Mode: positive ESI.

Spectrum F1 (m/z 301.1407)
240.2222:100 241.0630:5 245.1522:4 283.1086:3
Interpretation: Best ion formula, uncertain: C16H22NaO4+. Much of the strong signal is not assigned to this ion. RT 884 s.

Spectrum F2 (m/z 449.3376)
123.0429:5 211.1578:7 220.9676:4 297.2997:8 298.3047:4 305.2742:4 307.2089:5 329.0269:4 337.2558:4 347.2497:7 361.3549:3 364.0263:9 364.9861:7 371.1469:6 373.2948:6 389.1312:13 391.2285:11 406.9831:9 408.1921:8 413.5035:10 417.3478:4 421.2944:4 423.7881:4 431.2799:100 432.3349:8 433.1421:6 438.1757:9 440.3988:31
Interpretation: Best ion formula, uncertain: C26H45N2O4+. A better scan would help confirm this. Much of the strong signal is not assigned to this ion. RT 887 s.

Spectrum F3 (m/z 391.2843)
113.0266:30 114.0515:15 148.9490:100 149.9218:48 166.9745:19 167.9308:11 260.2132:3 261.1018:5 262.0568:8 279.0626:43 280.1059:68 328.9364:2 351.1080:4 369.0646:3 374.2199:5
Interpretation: Best ion formula, uncertain: C24H39O4+. A better scan would help confirm this. Much of the strong signal is not assigned to this ion. RT 888 s.

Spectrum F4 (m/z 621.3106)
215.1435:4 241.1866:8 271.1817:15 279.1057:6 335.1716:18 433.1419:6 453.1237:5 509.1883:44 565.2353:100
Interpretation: Ion formula C33H51O7P2+; adduct and structure open. A better scan would help confirm this. Much of the strong signal is not assigned to this ion. RT 889 s.

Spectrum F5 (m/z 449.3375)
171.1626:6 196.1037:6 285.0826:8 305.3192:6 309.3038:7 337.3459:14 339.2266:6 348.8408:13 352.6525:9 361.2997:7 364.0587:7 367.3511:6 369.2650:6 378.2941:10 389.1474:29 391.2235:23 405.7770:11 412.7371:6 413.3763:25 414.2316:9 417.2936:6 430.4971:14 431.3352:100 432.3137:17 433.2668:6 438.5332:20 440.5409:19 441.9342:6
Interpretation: Best ion formula, uncertain: C26H45N2O4+. Much of the strong signal is not assigned to this ion. RT 898 s.

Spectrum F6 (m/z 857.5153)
264.9145:2 282.9088:100[C3HNaO12P+] 575.4187:41[C33H61NaO4P+] 597.3968:92[C31H58NaO9+] 601.1721:4 615.4349:8[C32H65NaO7P+]
Interpretation: Probably PI 34:2, C43H79O13P, as [M+Na]+. A better scan would help confirm this. Confidence 0.75. RT 904 s.

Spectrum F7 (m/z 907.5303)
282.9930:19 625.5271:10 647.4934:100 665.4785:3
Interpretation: Likely formula C47H81O13P ([M+Na]+, ion C47H81NaO13P+). Likely class: Glycerophospholipids. A better scan would help confirm this. Confidence 0.91. RT 907 s.

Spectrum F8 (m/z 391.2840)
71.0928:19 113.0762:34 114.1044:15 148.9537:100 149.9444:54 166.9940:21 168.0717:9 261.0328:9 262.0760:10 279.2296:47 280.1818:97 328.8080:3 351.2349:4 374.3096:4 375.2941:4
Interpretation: Ion formula C24H39O4+; adduct and structure open. A better scan would help confirm this. Much of the strong signal is not assigned to this ion. RT 915 s.

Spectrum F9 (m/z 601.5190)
91.0541:4[C7H7+] 93.0698:9[C7H9+] 95.0854:39[C7H11+] 97.1011:13[C7H13+] 105.0699:3[C8H9+] 107.0856:10[C8H11+] 109.1013:26[C8H13+] 111.1170:7[C8H15+] 119.0858:3[C9H11+] 121.1013:21[C9H13+] 123.1171:17[C9H15+] 133.1014:7[C10H13+] 135.1172:19[C10H15+] 137.1327:8[C10H17+] 147.1172:4[C11H15+] 149.1328:12[C11H17+] 151.1485:5[C11H19+] 153.1278:4[C10H17O+] 161.1328:6[C12H17+] 163.1483:8[C12H19+] 165.1640:3[C12H21+] 175.1483:6[C13H19+] 177.1640:3[C13H21+] 245.2270:4[C18H29+] 247.2425:8[C18H31+] 263.2375:15[C18H31O+] 265.2530:20[C18H33O+] 601.5195:100[C39H69O4+ (precursor)]
Interpretation: Likely formula C39H70O5 ([M+H-H2O]+, ion C39H69O4+). Confidence 0.84. RT 916 s.

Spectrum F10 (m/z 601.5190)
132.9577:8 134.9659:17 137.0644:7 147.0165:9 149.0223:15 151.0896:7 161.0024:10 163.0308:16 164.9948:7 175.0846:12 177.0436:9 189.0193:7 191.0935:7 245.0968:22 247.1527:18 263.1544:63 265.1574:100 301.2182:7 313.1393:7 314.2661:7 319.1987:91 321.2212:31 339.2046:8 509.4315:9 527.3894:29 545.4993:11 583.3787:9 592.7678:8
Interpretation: Best ion formula, uncertain: C39H69O4+. A better scan would help confirm this. RT 917 s.

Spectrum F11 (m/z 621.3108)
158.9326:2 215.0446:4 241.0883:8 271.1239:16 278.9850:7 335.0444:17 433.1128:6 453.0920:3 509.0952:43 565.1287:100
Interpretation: Ion formula C33H51O7P2+; adduct and structure open. A better scan would help confirm this. Much of the strong signal is not assigned to this ion. RT 919 s.

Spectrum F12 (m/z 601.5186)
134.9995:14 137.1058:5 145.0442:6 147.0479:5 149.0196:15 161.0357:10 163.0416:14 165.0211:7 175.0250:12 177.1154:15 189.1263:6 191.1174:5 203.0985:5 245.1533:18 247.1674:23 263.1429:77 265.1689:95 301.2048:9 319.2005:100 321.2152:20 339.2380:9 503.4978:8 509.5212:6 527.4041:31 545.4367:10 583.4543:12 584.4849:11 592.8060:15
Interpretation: Best ion formula, uncertain: C39H69O4+. A better scan would help confirm this. Much of the strong signal is not assigned to this ion. RT 925 s.

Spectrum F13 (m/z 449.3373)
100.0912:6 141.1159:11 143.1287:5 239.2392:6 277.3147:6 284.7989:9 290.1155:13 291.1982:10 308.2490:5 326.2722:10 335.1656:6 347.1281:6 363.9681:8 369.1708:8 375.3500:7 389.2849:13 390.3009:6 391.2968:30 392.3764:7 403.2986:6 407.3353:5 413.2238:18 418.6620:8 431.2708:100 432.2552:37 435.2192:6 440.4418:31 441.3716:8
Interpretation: Best ion formula, uncertain: C26H45N2O4+. A better scan would help confirm this. Much of the strong signal is not assigned to this ion. RT 926 s.

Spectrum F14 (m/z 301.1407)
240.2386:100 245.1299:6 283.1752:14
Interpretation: Best ion formula, uncertain: C16H22NaO4+. A better scan would help confirm this. Much of the strong signal is not assigned to this ion. RT 936 s.

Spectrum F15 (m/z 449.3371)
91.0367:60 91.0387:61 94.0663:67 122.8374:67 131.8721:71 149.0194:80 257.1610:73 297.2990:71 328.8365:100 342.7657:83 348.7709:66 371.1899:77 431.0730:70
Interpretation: Best ion formula, uncertain: C26H45N2O4+. A better scan would help confirm this. RT 936 s.

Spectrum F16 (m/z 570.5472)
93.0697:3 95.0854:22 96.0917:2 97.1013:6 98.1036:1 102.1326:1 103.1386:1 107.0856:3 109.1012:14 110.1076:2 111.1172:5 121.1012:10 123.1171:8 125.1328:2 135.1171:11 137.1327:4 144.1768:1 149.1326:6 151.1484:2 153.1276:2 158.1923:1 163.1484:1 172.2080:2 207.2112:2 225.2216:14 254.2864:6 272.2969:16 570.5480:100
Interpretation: Fragments with one fitting formula: 163.1484 C12H19+, 153.1276 C10H17O+, 151.1484 C11H19+, 149.1326 C11H17+, 137.1327 C10H17+, 135.1171 C10H15+, 125.1328 C9H17+, 123.1171 C9H15+, 121.1012 C9H13+, 111.1172 C8H15+, 109.1012 C8H13+, 107.0856 C8H11+, 97.1013 C7H13+, 95.0854 C7H11+, 93.0697 C7H9+. No formula scored well. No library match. RT 937 s.

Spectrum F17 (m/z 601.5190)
91.0541:4[C7H7+] 93.0698:12[C7H9+] 95.0854:43[C7H11+] 97.1011:12[C7H13+] 105.0699:4[C8H9+] 107.0856:13[C8H11+] 109.1012:29[C8H13+] 111.1169:6[C8H15+] 119.0857:5[C9H11+] 121.1013:20[C9H13+] 123.1170:17[C9H15+] 133.1014:7[C10H13+] 135.1171:17[C10H15+] 137.1328:8[C10H17+] 147.1171:5[C11H15+] 149.1327:11[C11H17+] 151.1483:5[C11H19+] 161.1328:6[C12H17+] 163.1483:10[C12H19+] 165.1640:4[C12H21+] 175.1484:6[C13H19+] 177.1643:3[C13H21+] 239.2374:3[C16H31O+] 245.2266:3[C18H29+] 247.2425:5[C18H31+] 263.2373:12[C18H31O+] 265.2528:11[C18H33O+] 601.5200:100[C39H69O4+ (precursor)]
Interpretation: Likely formula C39H70O5 ([M+H-H2O]+, ion C39H69O4+). Confidence 0.83. RT 938 s.

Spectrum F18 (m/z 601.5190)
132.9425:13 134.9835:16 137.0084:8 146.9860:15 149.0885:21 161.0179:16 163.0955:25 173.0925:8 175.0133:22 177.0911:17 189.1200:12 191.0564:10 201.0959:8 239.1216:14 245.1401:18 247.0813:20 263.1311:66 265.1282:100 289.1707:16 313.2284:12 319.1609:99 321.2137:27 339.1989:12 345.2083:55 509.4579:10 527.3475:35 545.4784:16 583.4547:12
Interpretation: Best ion formula, uncertain: C39H69O4+. A better scan would help confirm this. Much of the strong signal is not assigned to this ion. RT 938 s.

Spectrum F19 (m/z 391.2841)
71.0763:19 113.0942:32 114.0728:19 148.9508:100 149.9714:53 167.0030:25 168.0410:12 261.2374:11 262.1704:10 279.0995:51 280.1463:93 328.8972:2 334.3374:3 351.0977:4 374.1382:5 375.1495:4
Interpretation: Best ion formula, uncertain: C24H39O4+. A better scan would help confirm this. Much of the strong signal is not assigned to this ion. RT 943 s.

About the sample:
Mass spectrometer: LTQ Velos ETD
Study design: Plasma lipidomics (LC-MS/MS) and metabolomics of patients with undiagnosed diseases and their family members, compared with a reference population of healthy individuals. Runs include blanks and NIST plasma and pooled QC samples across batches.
Method: LC-MS/MS lipidomics, positive mode
Run type: pooled QC
Study: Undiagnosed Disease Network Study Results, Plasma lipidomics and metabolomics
